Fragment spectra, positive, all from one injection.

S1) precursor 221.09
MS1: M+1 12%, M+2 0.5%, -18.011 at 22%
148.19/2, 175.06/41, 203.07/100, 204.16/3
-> Tentative composition C11H13N2O3+. The call may need more than this one scan. tR 13.7 min. CE 35.

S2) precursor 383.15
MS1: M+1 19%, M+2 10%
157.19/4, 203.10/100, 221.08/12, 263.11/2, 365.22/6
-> Tentative composition C17H23N2O8+. The call may need more than this one scan. tR 12.9 min. CE 35.

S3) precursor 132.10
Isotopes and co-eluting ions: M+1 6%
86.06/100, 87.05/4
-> Ion formula C6H14NO2+; adduct and structure open. A better scan would help confirm this. tR 12.9 min. CE 35.

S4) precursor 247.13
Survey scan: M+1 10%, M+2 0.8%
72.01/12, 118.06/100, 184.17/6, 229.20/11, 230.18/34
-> Tentative composition C10H19N2O5+. The call may need more than this one scan. tR 14.3 min. CE 35.

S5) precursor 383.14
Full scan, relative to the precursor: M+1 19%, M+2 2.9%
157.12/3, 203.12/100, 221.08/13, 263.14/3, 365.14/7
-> Tentative composition C17H23N2O8+. The call may need more than this one scan. tR 12.9 min. CE 35.

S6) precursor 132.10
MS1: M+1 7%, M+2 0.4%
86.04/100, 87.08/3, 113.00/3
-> Tentative composition C6H14NO2+. A better scan would help confirm this. tR 13.1 min. CE 35.

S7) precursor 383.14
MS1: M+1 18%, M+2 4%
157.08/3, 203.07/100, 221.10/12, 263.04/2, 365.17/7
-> Tentative composition C17H23N2O8+. The call may need more than this one scan. tR 13.0 min. CE 35.

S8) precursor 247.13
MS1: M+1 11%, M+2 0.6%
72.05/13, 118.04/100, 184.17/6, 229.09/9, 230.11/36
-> Tentative composition C10H19N2O5+. The call may need more than this one scan. tR 14.3 min. CE 35.

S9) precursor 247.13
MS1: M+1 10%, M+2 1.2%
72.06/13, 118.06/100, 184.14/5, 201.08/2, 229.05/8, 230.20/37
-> Tentative composition C10H19N2O5+. The call may need more than this one scan. tR 14.3 min. CE 35.

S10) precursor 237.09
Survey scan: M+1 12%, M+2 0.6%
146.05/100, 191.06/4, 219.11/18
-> Tentative composition C11H13N2O4+. The call may need more than this one scan. tR 13.1 min. CE 35.
Structure candidates for C11H12N2O4 [M+H]+, most likely first: 3-(3-hydroxy-2-oxo-2,3-dihydro-1H-indol-3-yl)-alanine, NC(CC1(O)C(=O)Nc2ccccc21)C(=O)O (25%) | O=C(O)C(Cc1c[nH]c2ccc(O)cc12)NO (4%) | Formylkynurenine, NC(CC(=O)c1ccccc1NC=O)C(=O)O (3%) | something else (68%)

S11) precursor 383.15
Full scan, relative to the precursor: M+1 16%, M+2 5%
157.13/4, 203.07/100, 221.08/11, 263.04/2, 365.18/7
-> Tentative composition C17H23N2O8+. The call may need more than this one scan. tR 12.9 min. CE 35.

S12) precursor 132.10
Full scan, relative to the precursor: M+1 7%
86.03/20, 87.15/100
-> Tentative composition C6H14NO2+. A better scan would help confirm this. tR 12.9 min. CE 35.

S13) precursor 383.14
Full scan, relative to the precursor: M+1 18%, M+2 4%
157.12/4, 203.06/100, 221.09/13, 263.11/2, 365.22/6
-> Tentative composition C17H23N2O8+. The call may need more than this one scan. tR 13.3 min. CE 35.

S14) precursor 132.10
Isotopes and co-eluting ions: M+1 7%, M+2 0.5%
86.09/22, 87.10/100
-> Tentative composition C6H14NO2+. A better scan would help confirm this. tR 13.1 min. CE 35.

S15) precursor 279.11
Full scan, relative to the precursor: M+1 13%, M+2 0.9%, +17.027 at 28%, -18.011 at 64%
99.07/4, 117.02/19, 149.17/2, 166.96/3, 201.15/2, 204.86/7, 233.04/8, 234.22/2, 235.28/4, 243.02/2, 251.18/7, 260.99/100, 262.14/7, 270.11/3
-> Tentative composition C11H19O8+. The call may need more than this one scan. tR 13.8 min. CE 35.

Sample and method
Listed for the study as a whole: Physcomitrium patens, blank sample
Acquired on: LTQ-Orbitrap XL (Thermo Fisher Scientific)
This injection: strain: Gransden; organism: Physcomitrium patens; tissue: gametophore; treatment: control
Dataset: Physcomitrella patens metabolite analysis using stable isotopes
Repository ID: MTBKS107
